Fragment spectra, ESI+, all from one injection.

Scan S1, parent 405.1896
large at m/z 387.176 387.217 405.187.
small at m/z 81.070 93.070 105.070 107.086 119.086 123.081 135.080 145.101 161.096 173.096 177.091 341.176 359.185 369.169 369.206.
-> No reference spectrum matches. No formula scored well. Precursor loses 2 H2O to 369.169, CH2O2 to 359.185, CH2O2 + H2O to 341.176. Fragments with one fitting formula: 123.081 C8H11O+, 119.086 C9H11+, 107.086 C8H11+, 105.070 C8H9+, 93.070 C7H9+, 81.070 C6H9+. Retention time: 6.9 min.

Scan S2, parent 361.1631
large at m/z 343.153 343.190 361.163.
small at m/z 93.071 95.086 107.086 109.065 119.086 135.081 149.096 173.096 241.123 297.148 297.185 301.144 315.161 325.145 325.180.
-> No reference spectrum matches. No formula scored well. Precursor loses H2O to 343.153, C2H4O2 to 301.144, CH2O2 + H2O to 297.148. Fragments with one fitting formula: 149.096 C10H13O+, 119.086 C9H11+, 109.065 C7H9O+, 107.086 C8H11+, 95.086 C7H11+. Retention time: 6.4 min.

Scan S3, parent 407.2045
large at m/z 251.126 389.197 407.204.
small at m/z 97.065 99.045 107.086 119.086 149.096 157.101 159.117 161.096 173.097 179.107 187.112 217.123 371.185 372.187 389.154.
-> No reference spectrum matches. No formula scored well. Precursor loses 2 H2O to 371.185. Fragments with one fitting formula: 157.101 C12H13+, 149.096 C10H13O+, 119.086 C9H11+, 107.086 C8H11+, 99.045 C5H7O2+, 97.065 C6H9O+. Retention time: 6.4 min.

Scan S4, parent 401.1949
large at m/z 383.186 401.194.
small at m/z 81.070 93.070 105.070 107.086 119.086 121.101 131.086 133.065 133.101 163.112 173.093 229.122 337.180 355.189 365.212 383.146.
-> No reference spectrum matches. No formula scored well. Precursor loses H2O to 383.186, CH2O2 + H2O to 337.180. Fragments with one fitting formula: 163.112 C11H15O+, 131.086 C10H11+, 119.086 C9H11+, 107.086 C8H11+, 105.070 C8H9+, 93.070 C7H9+, 81.070 C6H9+. Retention time: 6.8 min.

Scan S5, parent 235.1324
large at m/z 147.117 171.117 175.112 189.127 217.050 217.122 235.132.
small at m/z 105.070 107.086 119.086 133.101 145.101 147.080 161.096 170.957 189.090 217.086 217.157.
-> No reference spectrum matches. No formula scored well. Precursor loses H2O to 217.122, CH2O2 to 189.127, C2H4O2 to 175.112, CH2O2 + H2O to 171.117. Fragments with one fitting formula: 171.117 C13H15+, 161.096 C11H13O+, 147.117 C11H15+, 119.086 C9H11+, 107.086 C8H11+, 105.070 C8H9+. Retention time: 6.5 min.

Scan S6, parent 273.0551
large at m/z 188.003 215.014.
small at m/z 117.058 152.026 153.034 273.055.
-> Ion formula probably C12H15Cl2N2O+. Retention time: 6.6 min.
Annotated peaks: 117.058 C8H7N+•; 152.026 C8H7ClN+; 188.003 C8H8Cl2N+ loss of C4H7NO; 215.014 C9H9Cl2N2+ loss of C3H6O; 273.055 precursor

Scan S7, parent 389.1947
large at m/z 371.185 389.194.
small at m/z 93.071 119.086 123.081 133.101 135.081 147.081 157.101 173.096 175.111 213.128 325.180 343.190 353.174 353.212 371.147 371.223.
-> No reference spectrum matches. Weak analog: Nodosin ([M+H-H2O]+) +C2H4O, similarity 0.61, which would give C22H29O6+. Candidate ion formulas, none certain: C22H29O6+ (72% of fragment height). Assuming C22H29O6+: peaks explained: 371.185 C22H27O5+, 353.174 C22H25O4+, 343.190 C21H27O4+, 325.180 C21H25O3+, 213.128 C15H17O+, 175.111 C12H15O+, 173.096 C12H13O+, 157.101 C12H13+, 147.081 C10H11O+, 123.081 C8H11O+, 119.086 C9H11+, 93.071 C7H9+. Precursor loses H2O to 371.185, 2 H2O to 353.174, CH2O2 to 343.190, CH2O2 + H2O to 325.180. Retention time: 6.9 min.

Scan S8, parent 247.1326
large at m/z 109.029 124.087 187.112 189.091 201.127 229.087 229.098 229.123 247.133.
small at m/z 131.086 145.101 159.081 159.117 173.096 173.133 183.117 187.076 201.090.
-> The ion is C15H19O3+. Retention time: 6.6 min.
Chance of each structure: artemisinin, CC1CCC2C(C)C(=O)OC3OC4(C)CCC1C32OO4 as [M+H-2H2O]+ 16%; Ludartin, C=C1C(=O)OC2C1CCC(C)=C1CC3OC3(C)C12 as [M+H]+ 6%; none of these 78%
Annotated peaks: 109.029 C6H5O2+; 131.086 C10H11+; 159.081 C11H11O+ loss of C4H8O2; 173.096 C12H13O+ loss of C3H6O2; 173.133 C13H17+ loss of C2H2O3; 183.117 C14H15+ loss of CH2O2 + H2O; 187.076 C12H11O2+ loss of C3H8O; 187.112 C13H15O+ loss of C2H4O2; 189.091 C12H13O2+ loss of C3H6O; 201.127 C14H17O+ loss of CH2O2; 229.123 C15H17O2+ loss of H2O; 247.133 precursor

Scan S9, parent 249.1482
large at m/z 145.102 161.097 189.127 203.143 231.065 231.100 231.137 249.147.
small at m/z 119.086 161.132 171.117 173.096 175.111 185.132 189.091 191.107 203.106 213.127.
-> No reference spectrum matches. No formula scored well. Precursor loses H2O to 231.137, CH2O2 to 203.143, C2H4O2 to 189.127, CH2O2 + H2O to 185.132. Fragments with one fitting formula: 173.096 C12H13O+, 171.117 C13H15+, 119.086 C9H11+. Retention time: 6.4 min.

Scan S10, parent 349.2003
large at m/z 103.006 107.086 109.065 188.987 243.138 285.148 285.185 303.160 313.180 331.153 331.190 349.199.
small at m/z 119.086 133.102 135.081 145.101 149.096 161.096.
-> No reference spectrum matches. No formula scored well. Precursor loses H2O to 331.190, 2 H2O to 313.180, C2H6O to 303.160, CH2O2 + H2O to 285.185. Fragments with one fitting formula: 149.096 C10H13O+, 119.086 C9H11+, 109.065 C7H9O+, 107.086 C8H11+. Retention time: 6.5 min.

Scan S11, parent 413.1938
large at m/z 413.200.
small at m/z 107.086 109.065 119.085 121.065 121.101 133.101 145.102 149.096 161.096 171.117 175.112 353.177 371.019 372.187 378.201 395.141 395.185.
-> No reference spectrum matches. No formula scored well. Precursor loses H2O to 395.185. Fragments with one fitting formula: 171.117 C13H15+, 149.096 C10H13O+, 121.065 C8H9O+, 109.065 C7H9O+, 107.086 C8H11+. Retention time: 6.6 min.

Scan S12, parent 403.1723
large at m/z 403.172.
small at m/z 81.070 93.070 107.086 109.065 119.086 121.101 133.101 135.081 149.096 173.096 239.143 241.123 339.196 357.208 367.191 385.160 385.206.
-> Ion formula probably C20H28NaO7+. Retention time: 6.5 min.
Annotated peaks: 81.070 C6H9+; 93.070 C7H9+; 107.086 C8H11+; 109.065 C7H9O+; 119.086 C9H11+; 149.096 C10H13O+; 173.096 C12H13O+; 239.143 C17H19O+; 241.123 C16H17O2+; 403.172 precursor

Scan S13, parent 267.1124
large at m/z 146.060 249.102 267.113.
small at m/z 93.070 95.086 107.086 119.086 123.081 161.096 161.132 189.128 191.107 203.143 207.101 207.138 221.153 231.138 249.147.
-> Ion C16H15N2O2+, likely [M+H]+ of C16H14N2O2; structure open. Retention time: 6.4 min.

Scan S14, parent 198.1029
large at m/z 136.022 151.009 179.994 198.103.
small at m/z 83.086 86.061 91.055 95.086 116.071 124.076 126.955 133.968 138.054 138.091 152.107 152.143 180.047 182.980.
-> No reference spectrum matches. No formula scored well. Fragments with one fitting formula: 91.055 C7H7+. Commonly read as 91.055 (benzyl or tropylium), though other structures fit. Retention time: 6.5 min.

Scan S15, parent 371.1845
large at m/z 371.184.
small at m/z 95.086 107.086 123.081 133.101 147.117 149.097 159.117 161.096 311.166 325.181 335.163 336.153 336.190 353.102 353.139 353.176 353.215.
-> Ion formula probably C22H27O5+. Retention time: 6.5 min.
Annotated peaks: 95.086 C7H11+; 107.086 C8H11+; 123.081 C8H11O+; 147.117 C11H15+; 149.097 C10H13O+; 161.096 C11H13O+; 325.181 C21H25O3+ loss of CH2O2; 353.176 C22H25O4+ loss of H2O; 371.184 precursor

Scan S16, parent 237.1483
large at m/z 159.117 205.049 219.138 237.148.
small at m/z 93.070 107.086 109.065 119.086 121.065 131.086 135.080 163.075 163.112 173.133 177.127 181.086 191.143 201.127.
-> Ion C14H21O3+, likely [M+H]+ of C14H20O3; structure open. Retention time: 6.6 min.
Annotated peaks: 93.070 C7H9+; 107.086 C8H11+; 109.065 C7H9O+; 119.086 C9H11+; 121.065 C8H9O+; 131.086 C10H11+; 163.075 C10H11O2+ loss of C4H10O; 163.112 C11H15O+ loss of C3H6O2; 173.133 C13H17+ loss of CH2O2 + H2O; 177.127 C12H17O+ loss of C2H4O2; 181.086 C10H13O3+ loss of C4H8; 191.143 C13H19O+ loss of CH2O2; 201.127 C14H17O+ loss of 2 H2O; 219.138 C14H19O2+ loss of H2O; 237.148 precursor

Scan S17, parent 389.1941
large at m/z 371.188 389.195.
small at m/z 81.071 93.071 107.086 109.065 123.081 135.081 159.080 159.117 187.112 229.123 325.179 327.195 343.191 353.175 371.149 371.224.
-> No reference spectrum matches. No formula scored well. Precursor loses 2 H2O to 353.175, CH2O2 + H2O to 325.179. Fragments with one fitting formula: 123.081 C8H11O+, 109.065 C7H9O+, 107.086 C8H11+, 81.071 C6H9+. Retention time: 6.5 min.

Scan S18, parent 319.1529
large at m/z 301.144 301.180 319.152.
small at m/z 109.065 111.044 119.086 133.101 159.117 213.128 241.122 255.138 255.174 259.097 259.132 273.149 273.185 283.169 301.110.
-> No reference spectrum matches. No formula scored well. Precursor loses H2O to 301.144, CH2O2 to 273.149, C2H4O2 to 259.132, CH2O2 + H2O to 255.138. Fragments with one fitting formula: 119.086 C9H11+, 111.044 C6H7O2+, 109.065 C7H9O+. Retention time: 6.5 min.

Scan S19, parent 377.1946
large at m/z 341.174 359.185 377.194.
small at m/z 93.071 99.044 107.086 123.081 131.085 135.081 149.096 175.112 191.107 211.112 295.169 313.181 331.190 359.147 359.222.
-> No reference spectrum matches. No formula scored well. Precursor loses H2O to 359.185, 2 H2O to 341.174, CH2O2 to 331.190, CH2O2 + H2O to 313.181. Fragments with one fitting formula: 149.096 C10H13O+, 131.085 C10H11+, 123.081 C8H11O+, 107.086 C8H11+, 99.044 C5H7O2+, 93.071 C7H9+. Retention time: 6.6 min.

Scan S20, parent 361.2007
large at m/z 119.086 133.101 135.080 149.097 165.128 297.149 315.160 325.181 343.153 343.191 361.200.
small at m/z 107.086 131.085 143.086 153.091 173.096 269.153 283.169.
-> The ion is C21H29O5+. Retention time: 6.7 min.
Annotated peaks: 107.086 C8H11+; 119.086 C9H11+; 131.085 C10H11+; 143.086 C11H11+; 149.097 C10H13O+; 153.091 C9H13O2+; 165.128 C11H17O+; 173.096 C12H13O+; 269.153 C18H21O2+ loss of C3H8O3; 283.169 C19H23O2+ loss of C2H6O3; 297.149 C19H21O3+ loss of C2H8O2; 315.160 C19H23O4+ loss of C2H6O; 325.181 C21H25O3+ loss of 2 H2O; 343.191 C21H27O4+ loss of H2O; 361.200 precursor

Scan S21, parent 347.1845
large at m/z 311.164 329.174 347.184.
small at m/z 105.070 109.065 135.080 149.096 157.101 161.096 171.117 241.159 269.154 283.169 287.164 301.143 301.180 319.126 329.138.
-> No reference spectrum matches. No formula scored well. Precursor loses H2O to 329.174, 2 H2O to 311.164, CH2O2 to 301.180, CH2O2 + H2O to 283.169. Fragments with one fitting formula: 157.101 C12H13+, 149.096 C10H13O+, 109.065 C7H9O+, 105.070 C8H9+. Retention time: 6.5 min.

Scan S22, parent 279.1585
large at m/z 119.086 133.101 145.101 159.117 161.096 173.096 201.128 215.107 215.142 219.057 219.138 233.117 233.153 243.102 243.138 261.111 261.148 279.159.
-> The ion is C16H23O4+. Retention time: 6.6 min.
Annotated peaks: 119.086 C9H11+; 161.096 C11H13O+; 173.096 C12H13O+; 201.128 C14H17O+ loss of C2H6O3; 215.107 C14H15O2+ loss of C2H8O2; 219.138 C14H19O2+ loss of C2H4O2; 243.138 C16H19O2+ loss of 2 H2O; 279.159 precursor

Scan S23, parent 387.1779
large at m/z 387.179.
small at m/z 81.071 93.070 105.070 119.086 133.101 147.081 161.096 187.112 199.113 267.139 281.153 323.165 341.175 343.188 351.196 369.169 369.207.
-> Ion C20H28NaO6+, likely [M+Na]+ of C20H28O6; structure open. Retention time: 6.4 min.
Annotated peaks: 81.071 C6H9+; 93.070 C7H9+; 105.070 C8H9+; 119.086 C9H11+; 147.081 C10H11O+; 161.096 C11H13O+; 187.112 C13H15O+; 199.113 C14H15O+; 267.139 C18H19O2+; 387.179 precursor

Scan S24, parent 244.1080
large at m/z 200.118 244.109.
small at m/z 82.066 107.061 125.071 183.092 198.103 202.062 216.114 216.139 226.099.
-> [M+H]+ of C13H13N3O2; best candidate, uncertain: 4-[(4,6-dimethylpyrimidin-2-yl)amino]benzoic acid, Cc1cc(C)nc(Nc2ccc(C(=O)O)cc2)n1. Retention time: 6.4 min.
Chance of each structure for C13H13N3O2 [M+H]+: 4-[(4,6-dimethylpyrimidin-2-yl)amino]benzoic acid, Cc1cc(C)nc(Nc2ccc(C(=O)O)cc2)n1 50%; none of these 50%
Annotated peaks: 82.066 C5H8N+; 107.061 C6H7N2+; 125.071 C6H9N2O+; 183.092 C12H11N2+ loss of CH3NO2; 198.103 C12H12N3+ loss of CH2O2; 200.118 C12H14N3+ loss of CO2; 216.114 C12H14N3O+ loss of CO; 226.099 C13H12N3O+ loss of H2O; 244.109 precursor

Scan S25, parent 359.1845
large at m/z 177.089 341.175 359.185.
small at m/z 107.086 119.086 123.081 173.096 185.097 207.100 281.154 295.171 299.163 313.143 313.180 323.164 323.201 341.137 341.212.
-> Ion formula probably C21H27O5+. Retention time: 6.9 min.
Annotated peaks: 107.086 C8H11+; 119.086 C9H11+; 123.081 C8H11O+; 173.096 C12H13O+; 185.097 C13H13O+; 281.154 C19H21O2+ loss of C2H6O3; 295.171 C20H23O2+ loss of CH2O2 + H2O; 313.143 C19H21O4+ loss of C2H6O; 313.180 C20H25O3+ loss of CH2O2; 323.164 C21H23O3+ loss of 2 H2O; 341.175 C21H25O4+ loss of H2O; 359.185 precursor

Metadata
Source given for the study: environmental samples
Acquired on: Q Exactive
Preparation in this study: Seawater solid-phase extraction on PPL cartridges, analysed by untargeted LC-MS/MS on a Q Exactive.
Sample metadata: extract: PPL solid-phase extraction; material: coastal sea water DOM
Project: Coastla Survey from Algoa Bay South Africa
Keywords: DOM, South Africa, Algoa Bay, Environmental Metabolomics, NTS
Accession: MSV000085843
